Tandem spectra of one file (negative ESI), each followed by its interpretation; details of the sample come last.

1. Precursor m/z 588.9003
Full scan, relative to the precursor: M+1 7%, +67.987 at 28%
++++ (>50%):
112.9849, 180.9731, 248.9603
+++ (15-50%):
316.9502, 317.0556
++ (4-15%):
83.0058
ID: Likely inorganic or metal-containing ion. Confidence 0.80. Retention 1230 s. CE 25.

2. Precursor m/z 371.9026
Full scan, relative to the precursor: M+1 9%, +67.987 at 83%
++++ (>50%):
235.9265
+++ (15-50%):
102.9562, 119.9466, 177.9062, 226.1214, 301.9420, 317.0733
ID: Likely inorganic or metal-containing ion. Confidence 0.80. Retention 1228 s. CE 25.

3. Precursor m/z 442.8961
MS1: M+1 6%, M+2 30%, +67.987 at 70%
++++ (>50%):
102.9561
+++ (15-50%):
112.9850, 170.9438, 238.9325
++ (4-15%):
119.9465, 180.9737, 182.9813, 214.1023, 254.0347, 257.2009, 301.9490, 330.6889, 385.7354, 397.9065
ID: Likely inorganic or metal-containing ion. Confidence 0.80. Retention 1228 s. CE 25.

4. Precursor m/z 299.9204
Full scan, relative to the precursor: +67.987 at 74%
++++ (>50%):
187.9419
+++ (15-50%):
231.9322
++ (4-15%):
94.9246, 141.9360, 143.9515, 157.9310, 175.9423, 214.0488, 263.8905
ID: Likely inorganic or metal-containing ion. Confidence 0.80. Retention 1226 s. CE 25.

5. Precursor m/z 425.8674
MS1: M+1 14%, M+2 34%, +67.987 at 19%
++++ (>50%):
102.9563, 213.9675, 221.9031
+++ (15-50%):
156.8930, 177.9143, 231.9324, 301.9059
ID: Likely inorganic or metal-containing ion. Confidence 0.65. Retention 1227 s. CE 25.

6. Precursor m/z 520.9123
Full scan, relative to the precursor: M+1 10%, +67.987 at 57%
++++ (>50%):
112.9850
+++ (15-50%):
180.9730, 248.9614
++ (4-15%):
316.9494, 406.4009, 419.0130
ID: Likely inorganic or metal-containing ion. Confidence 0.80. Retention 1226 s. CE 25.

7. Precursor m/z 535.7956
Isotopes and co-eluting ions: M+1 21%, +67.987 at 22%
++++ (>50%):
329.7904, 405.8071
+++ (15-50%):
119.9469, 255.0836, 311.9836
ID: Likely inorganic or metal-containing ion. Confidence 0.65. Retention 1227 s. CE 25.

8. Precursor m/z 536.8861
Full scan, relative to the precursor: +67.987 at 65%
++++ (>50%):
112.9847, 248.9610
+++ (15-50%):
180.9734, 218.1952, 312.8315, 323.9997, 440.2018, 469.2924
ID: Likely inorganic or metal-containing ion. Confidence 0.80. Retention 1229 s. CE 25.

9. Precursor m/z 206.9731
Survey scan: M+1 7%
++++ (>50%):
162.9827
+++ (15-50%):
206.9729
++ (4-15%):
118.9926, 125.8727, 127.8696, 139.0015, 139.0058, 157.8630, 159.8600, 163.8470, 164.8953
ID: Likely inorganic or metal-containing ion. Confidence 0.80. Retention 1229 s. CE 25.

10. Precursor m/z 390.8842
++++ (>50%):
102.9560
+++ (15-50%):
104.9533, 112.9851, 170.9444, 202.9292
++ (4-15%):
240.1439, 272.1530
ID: Likely inorganic or metal-containing ion. Confidence 0.80. The spectrum may be mixed. Retention 1227 s. CE 25.

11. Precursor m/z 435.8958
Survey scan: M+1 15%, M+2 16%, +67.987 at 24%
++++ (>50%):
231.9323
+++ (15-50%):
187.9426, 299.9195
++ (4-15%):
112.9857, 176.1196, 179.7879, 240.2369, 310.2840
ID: Likely inorganic or metal-containing ion. Confidence 0.80. Retention 1226 s. CE 25.

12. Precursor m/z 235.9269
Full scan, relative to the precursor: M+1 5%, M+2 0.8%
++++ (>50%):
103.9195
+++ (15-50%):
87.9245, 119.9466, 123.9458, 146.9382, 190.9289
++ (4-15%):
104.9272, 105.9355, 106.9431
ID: Likely inorganic or metal-containing ion. Confidence 0.80. Retention 1228 s. CE 25.

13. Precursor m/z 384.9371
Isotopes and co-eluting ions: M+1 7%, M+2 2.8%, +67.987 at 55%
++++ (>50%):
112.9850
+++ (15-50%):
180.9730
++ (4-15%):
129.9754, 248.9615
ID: Reads as salt cluster ion (C6O6F9Na2-). Confidence 0.96. Retention 1226 s. CE 25.

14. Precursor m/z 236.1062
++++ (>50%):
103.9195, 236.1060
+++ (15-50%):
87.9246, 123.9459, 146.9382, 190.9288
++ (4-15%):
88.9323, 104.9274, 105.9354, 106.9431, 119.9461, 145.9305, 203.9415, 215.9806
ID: Likely inorganic or metal-containing ion. Confidence 0.80. The spectrum may be mixed. Retention 1228 s. CE 25.

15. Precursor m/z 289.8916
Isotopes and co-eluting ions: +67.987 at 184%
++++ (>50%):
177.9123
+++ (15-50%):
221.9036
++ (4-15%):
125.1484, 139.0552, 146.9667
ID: Likely inorganic or metal-containing ion. Confidence 0.65. Retention 1227 s. CE 25.

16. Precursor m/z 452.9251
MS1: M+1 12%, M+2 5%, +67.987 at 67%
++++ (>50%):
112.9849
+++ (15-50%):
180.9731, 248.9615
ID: Likely inorganic or metal-containing ion. Confidence 0.80. Retention 1229 s. CE 25.

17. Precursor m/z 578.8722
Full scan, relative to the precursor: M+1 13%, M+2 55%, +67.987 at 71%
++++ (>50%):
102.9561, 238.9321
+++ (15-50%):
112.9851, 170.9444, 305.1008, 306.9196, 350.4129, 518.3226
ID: Likely inorganic or metal-containing ion. Confidence 0.80. Retention 1230 s. CE 25.

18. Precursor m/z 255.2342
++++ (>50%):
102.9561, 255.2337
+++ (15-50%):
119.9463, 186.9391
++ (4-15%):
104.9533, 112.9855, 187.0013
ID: The ion is C16H31O2-. Much of the strong signal is not assigned to this ion. The spectrum may be mixed. Retention 1229 s. CE 25.

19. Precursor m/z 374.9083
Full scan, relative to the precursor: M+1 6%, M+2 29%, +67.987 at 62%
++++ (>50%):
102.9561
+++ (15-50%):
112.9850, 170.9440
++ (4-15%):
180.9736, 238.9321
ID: Reads as salt cluster ion (C5H5O10ClNa5-). Confidence 0.97. Retention 1227 s. CE 25.

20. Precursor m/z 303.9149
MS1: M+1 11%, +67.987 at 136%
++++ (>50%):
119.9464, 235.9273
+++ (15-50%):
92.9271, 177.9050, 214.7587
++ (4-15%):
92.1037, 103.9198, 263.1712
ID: Likely inorganic or metal-containing ion. Confidence 0.80. Retention 1231 s. CE 25.

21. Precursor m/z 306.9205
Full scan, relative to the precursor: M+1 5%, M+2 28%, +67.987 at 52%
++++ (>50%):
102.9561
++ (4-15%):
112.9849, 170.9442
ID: Likely inorganic or metal-containing ion. Confidence 0.80. Retention 1231 s. CE 25.

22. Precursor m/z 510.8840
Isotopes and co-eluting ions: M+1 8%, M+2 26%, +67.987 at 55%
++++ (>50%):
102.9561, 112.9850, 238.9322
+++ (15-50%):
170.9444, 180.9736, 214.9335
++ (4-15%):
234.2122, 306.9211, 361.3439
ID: Likely inorganic or metal-containing ion. Confidence 0.80. Retention 1228 s. CE 25.

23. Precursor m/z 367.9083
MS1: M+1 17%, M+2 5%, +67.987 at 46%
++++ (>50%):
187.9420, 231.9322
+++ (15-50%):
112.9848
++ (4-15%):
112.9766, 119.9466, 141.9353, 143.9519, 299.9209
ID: Likely inorganic or metal-containing ion. Confidence 0.80. Retention 1230 s. CE 25.

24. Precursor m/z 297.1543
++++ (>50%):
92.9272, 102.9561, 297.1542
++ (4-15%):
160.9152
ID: Likely inorganic or metal-containing ion. Confidence 0.80. The spectrum may be mixed. Retention 1231 s. CE 25.

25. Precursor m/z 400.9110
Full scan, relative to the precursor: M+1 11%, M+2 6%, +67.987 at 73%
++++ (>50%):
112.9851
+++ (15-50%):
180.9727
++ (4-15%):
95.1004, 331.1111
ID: Reads as salt cluster ion (C6O6F9NaK-). This scan alone may not settle the call. Confidence 0.92. Retention 1229 s. CE 25.

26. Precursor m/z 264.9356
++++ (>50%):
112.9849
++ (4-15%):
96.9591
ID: Likely inorganic or metal-containing ion. Confidence 0.65. The spectrum may be mixed. Retention 1230 s. CE 25.

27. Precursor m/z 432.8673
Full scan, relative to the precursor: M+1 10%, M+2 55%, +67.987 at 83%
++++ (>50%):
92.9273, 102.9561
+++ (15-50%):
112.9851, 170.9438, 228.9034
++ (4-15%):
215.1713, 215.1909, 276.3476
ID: Likely inorganic or metal-containing ion. Confidence 0.80. Retention 1228 s. CE 25.

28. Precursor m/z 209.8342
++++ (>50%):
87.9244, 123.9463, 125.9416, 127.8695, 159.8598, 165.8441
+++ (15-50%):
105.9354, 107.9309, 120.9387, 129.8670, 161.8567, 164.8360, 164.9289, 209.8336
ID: Likely inorganic or metal-containing ion. Confidence 0.80. The spectrum may be mixed. Retention 1229 s. CE 25.

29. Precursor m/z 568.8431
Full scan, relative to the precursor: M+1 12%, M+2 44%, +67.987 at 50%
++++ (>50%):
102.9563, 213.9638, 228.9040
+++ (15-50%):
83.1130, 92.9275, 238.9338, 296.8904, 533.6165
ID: Likely inorganic or metal-containing ion. Confidence 0.80. Retention 1229 s. CE 25.

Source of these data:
Source: Homo sapiens
Instrument: ABI Sciex 6600 TripleTOF
Genotype: circLARP2 knockout
Strain: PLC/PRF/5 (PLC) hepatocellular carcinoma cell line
Material: Cultured cells
This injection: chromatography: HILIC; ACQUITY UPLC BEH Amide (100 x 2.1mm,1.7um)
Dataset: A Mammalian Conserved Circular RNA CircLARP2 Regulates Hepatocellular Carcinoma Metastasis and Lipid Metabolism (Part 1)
